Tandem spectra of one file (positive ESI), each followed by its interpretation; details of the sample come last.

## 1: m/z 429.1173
[429.1166 100] C22H21O9+ precursor
[402.1253 2]
[385.0915 46] C20H17O8+ (loss of C2H4O)
[361.0813 1]
[360.0790 4]
[359.0760 8] C18H15O8+ (loss of C4H6O)
[359.0282 12]
[343.0709 1]
[342.0688 4]
[341.0652 12] C18H13O7+ (loss of C4H8O2)
[341.0176 6]
[311.2942 1]
[237.0754 2]
[221.1509 2]
[218.0891 3]
[217.0860 2] C13H13O3+
[208.9531 2]
[195.0546 1]
[194.0527 7]
[193.0495 21] C10H9O4+
[175.0388 2]
[167.0554 1]
[150.0265 1]
[149.0448 4] C5H9O5+
[149.0232 6] C8H5O3+
[133.0647 3] C9H9O+
[119.0855 7] C9H11+
[98.9842 5]
Result: Likely formula C22H20O9 ([M+H]+, ion C22H21O9+). Retention 7.3 min.
Structure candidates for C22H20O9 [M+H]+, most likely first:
  O=C1OCCOCCOC(=O)c2ccc(cc2)C(=O)OCCOC(=O)c2ccc1cc2: 0.40
  O=C1OCCOCCOC(=O)c2cccc(c2)C(=O)OCCOC(=O)c2cccc1c2: 0.21
  O=C1OCCOCCOC(=O)c2ccccc2C(=O)OCCOC(=O)c2ccccc21: 0.05
  not listed: 0.34

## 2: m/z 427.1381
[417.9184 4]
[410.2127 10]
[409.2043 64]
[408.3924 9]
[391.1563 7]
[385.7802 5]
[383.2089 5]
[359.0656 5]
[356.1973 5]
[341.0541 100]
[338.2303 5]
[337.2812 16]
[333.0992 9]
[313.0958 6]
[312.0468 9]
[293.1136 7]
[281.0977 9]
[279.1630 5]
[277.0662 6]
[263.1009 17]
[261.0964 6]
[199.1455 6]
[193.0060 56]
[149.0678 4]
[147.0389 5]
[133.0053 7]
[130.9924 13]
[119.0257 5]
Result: Ion formula probably C23H23O8+. A better scan would help confirm this. Much of the strong signal is not assigned to this ion. Retention 7.5 min.

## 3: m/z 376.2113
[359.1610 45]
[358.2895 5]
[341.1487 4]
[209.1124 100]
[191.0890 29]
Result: Ion formula probably C21H30NO5+. Much of the strong signal is not assigned to this ion. Retention 7.6 min.

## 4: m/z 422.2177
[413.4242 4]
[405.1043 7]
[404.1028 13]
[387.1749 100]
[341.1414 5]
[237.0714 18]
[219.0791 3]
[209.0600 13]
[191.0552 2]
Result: The ion is C22H32NO7+. A better scan would help confirm this. Retention 7.7 min.

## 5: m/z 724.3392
[633.6165 2]
[593.4275 3]
[582.7016 3]
[517.2258 8] C24H37O12+
[496.8633 2]
[458.8962 3]
[407.1502 3]
[389.1803 17] C18H29O9+
[345.1537 70] C16H25O8+
[325.6706 2]
[217.1068 39] C10H17O5+
[189.9460 2]
[181.1355 3]
[173.0806 100] C8H13O4+
[168.8179 2]
[155.0702 26] C8H11O3+
[116.8932 2]
[108.0457 2]
[96.1284 2]
[92.9412 2]
Result: Likely formula C32H50O17 ([M+NH4]+, ion C32H54NO17+). Retention 7.7 min.

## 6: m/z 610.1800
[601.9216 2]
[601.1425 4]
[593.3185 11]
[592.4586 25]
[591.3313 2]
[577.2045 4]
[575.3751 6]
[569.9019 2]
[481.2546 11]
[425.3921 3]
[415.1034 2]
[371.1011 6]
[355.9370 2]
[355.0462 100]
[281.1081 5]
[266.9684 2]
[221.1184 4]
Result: Reads as siloxane background ion. A better scan would help confirm this. Retention 7.8 min.

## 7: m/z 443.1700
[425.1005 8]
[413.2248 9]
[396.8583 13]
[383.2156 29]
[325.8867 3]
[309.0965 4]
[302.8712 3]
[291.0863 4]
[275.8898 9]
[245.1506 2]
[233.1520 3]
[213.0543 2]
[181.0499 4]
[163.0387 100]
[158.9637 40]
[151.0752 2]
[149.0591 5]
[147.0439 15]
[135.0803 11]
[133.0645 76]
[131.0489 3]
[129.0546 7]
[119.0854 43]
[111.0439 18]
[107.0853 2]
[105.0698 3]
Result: Fragments with one fitting formula: 135.0803 C9H11O+, 129.0546 C6H9O3+, 119.0854 C9H11+, 111.0439 C6H7O2+. Tentative formulas, best first: C24H27O8+ (score 0.26, explains 62%); C25H23N4O4+ (score 0.09, explains 64%). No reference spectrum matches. Retention 7.9 min.

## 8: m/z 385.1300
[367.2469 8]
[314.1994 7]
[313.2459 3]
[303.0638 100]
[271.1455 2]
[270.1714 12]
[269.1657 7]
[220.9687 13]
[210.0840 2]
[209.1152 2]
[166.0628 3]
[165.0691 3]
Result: Tentative formulas, best first: C20H22N2O4P+ (score 0.37, explains 45%). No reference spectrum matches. Retention 8.2 min.

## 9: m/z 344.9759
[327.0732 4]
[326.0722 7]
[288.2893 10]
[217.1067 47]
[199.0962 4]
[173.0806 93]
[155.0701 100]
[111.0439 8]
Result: Fragments with one fitting formula: 111.0439 C6H7O2+. No formula scored well. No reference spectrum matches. Retention 8.2 min.

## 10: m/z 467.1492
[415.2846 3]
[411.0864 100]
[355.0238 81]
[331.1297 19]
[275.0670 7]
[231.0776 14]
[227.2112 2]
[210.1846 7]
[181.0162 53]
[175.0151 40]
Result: Neutral losses: C4H8 to 411.0864. No formula scored well. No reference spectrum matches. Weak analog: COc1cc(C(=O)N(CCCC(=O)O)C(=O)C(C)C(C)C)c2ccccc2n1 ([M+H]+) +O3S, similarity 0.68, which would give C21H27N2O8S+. Retention 8.3 min.

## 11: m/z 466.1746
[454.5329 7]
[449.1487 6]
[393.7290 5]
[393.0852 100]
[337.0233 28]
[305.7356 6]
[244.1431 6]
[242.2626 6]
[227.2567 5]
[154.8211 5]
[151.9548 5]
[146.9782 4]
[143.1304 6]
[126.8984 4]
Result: Tentative formulas, best first: C28H24N3O4+ (score 0.75, explains 52%). The first would be C28H23N3O4 as [M+H]+. Assuming C28H24N3O4+: fragments: 449.1487 C28H21N2O4+, 393.0852 C24H13N2O4+. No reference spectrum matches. Retention 8.4 min.

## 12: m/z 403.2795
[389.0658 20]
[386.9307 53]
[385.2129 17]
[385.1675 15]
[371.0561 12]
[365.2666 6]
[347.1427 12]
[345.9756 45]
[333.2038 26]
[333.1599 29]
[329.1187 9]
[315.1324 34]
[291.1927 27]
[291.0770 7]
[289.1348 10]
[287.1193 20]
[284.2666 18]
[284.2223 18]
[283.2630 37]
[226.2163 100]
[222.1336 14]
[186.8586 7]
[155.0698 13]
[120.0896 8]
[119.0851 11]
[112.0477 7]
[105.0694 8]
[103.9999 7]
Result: Ion formula probably C20H39N2O6+. Retention 8.5 min.

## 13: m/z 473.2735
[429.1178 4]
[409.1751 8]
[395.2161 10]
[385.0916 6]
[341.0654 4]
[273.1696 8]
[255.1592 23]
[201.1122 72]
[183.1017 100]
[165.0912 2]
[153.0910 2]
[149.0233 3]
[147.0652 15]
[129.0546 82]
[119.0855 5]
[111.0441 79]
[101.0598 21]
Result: Tentative formulas, best first: C24H41O9+ (score 0.75, explains 82%). Assuming C24H41O9+: peaks explained: 273.1696 C14H25O5+, 255.1592 C14H23O4+, 201.1122 C10H17O4+, 183.1017 C10H15O3+, 147.0652 C6H11O4+, 129.0546 C6H9O3+, 119.0855 C9H11+, 111.0441 C6H7O2+, 101.0598 C5H9O2+. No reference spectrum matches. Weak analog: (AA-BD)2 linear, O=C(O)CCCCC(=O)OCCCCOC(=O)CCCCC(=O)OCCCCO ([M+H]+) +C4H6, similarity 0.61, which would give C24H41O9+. Retention 8.6 min.

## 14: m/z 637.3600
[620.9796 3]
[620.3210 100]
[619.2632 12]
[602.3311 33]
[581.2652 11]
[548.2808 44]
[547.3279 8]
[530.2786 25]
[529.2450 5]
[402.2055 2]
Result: Ion formula probably C30H54NO13+. What was isolated is the M+1 isotope of that ion. Retention 8.7 min.

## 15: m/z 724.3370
[707.1502 6]
[681.6398 3]
[562.4504 3]
[561.2455 4]
[517.2283 9] C24H37O12+
[502.1001 5]
[473.0592 2]
[472.5506 2]
[467.2238 3]
[389.1791 17] C18H29O9+
[355.2336 3]
[345.1540 64] C16H25O8+
[328.0581 3]
[256.1387 3]
[217.1069 33] C10H17O5+
[173.0805 100] C8H13O4+
[155.0702 32] C8H11O3+
[141.8707 2]
[136.9227 2]
[133.0860 5] C6H13O3+
[123.1407 2]
[111.0437 4] C6H7O2+
Result: Likely formula C32H50O17 ([M+NH4]+, ion C32H54NO17+). Retention 8.9 min.

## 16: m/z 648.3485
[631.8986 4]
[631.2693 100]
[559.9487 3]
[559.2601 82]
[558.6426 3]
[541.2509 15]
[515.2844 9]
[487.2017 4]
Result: The ion is C33H50N3O10+. A better scan would help confirm this. Much of the strong signal is not assigned to this ion. Retention 9.0 min.

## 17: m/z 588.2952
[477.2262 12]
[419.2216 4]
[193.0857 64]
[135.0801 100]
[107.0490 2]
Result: Fragments with one fitting formula: 135.0801 C9H11O+. Tentative formulas, best first: C35H42NO7+ (score 0.48, explains 100%). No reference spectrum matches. Retention 9.0 min.

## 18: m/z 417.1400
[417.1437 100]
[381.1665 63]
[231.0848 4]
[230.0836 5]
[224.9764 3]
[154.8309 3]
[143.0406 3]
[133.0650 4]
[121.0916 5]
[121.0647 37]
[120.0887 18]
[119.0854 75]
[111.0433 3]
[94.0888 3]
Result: Fragments with one fitting formula: 121.0647 C8H9O+, 119.0854 C9H11+. No formula scored well. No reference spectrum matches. Retention 9.1 min.

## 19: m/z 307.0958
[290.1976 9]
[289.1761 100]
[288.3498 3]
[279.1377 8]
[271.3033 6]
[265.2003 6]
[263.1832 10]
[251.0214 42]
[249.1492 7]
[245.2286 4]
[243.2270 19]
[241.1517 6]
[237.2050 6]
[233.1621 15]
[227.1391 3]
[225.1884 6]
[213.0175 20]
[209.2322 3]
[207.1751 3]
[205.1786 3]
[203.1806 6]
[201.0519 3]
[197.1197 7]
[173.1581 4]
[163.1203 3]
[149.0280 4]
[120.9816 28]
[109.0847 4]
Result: Ion formula probably C19H15O4+. A better scan would help confirm this. Much of the strong signal is not assigned to this ion. Retention 9.1 min.

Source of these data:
Source: Homo sapiens
Mass spectrometer: LTQ Orbitrap Velos
Preparation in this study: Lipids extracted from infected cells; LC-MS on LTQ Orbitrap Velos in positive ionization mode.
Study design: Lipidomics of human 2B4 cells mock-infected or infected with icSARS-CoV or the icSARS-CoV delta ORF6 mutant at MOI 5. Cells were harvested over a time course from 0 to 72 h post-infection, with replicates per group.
Treatment: icSARS-CoV infection
Method: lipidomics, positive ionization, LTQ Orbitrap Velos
Time: 48 h post-infection
Material: cells
Dose: MOI 5
Strain: 2B4
Data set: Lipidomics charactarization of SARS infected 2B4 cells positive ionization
